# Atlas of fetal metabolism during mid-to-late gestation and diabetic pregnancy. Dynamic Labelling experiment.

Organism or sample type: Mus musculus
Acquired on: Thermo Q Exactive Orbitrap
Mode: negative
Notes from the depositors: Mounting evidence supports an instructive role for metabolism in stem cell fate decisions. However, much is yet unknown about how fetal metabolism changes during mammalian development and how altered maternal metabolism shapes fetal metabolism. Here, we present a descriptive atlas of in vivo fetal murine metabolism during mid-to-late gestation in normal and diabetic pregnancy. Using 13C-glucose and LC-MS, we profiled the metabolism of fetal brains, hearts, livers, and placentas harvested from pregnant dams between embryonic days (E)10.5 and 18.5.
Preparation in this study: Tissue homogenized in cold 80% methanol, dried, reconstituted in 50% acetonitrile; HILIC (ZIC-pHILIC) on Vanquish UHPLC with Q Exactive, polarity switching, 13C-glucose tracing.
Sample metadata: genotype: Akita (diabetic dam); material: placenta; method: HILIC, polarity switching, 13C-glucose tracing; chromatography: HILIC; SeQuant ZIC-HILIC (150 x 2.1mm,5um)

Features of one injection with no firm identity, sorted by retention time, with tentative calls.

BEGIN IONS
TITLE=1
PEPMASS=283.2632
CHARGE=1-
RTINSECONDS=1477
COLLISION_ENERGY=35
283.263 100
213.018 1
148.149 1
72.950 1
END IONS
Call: The ion is C18H35O2-.

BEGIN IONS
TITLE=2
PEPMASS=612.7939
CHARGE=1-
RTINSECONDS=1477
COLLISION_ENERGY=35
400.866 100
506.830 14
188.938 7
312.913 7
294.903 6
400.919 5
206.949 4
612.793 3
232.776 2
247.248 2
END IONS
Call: Reads as inorganic or metal-containing ion. (p = 0.80)

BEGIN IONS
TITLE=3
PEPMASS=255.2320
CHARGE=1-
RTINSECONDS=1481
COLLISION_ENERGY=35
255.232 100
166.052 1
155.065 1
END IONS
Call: The ion is C16H31O2-. A better scan would help confirm this.

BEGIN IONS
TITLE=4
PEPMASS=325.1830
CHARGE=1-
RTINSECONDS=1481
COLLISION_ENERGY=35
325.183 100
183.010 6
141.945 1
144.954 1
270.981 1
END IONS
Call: Tentative composition C18H29O3S-.

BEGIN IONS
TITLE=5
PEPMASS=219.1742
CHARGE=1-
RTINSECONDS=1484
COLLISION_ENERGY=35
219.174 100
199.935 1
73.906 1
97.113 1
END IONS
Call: Tentative composition C15H23O-.

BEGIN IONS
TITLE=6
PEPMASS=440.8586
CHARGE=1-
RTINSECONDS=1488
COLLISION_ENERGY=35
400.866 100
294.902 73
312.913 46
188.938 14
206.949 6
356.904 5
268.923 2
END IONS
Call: Reads as inorganic or metal-containing ion. (p = 0.80)

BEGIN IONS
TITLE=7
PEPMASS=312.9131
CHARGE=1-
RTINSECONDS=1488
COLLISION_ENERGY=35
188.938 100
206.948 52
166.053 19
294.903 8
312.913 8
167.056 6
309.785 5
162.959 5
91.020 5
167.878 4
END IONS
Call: Reads as inorganic or metal-containing ion. (p = 0.80)

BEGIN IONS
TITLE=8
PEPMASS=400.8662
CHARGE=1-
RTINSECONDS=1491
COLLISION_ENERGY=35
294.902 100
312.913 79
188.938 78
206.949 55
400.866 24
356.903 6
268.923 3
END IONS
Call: Reads as inorganic or metal-containing ion. (p = 0.80)
